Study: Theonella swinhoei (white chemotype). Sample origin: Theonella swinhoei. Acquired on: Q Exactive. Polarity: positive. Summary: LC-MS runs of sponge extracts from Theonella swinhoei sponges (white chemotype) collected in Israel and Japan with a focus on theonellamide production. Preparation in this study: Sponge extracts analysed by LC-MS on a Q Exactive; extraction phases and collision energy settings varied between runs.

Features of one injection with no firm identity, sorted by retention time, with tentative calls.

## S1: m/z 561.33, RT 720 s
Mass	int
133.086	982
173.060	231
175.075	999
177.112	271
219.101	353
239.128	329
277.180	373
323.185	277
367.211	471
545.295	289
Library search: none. Formula: undetermined.

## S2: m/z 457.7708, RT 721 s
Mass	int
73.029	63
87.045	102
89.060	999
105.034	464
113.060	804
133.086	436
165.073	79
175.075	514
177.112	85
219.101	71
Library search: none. Formula: undetermined. Low-mass fragments fit 113.060 C6H9O2+, 89.060 C4H9O2+, 87.045 C4H7O2+, 73.029 C3H5O2+. Possible markers: 89.060 (polyethylene glycol unit).

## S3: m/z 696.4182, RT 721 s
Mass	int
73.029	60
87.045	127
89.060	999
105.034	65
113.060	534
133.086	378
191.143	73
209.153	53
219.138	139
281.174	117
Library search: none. Formula: undetermined. Low-mass fragments fit 113.060 C6H9O2+, 89.060 C4H9O2+, 87.045 C4H7O2+, 73.029 C3H5O2+. Possible markers: 89.060 (polyethylene glycol unit).
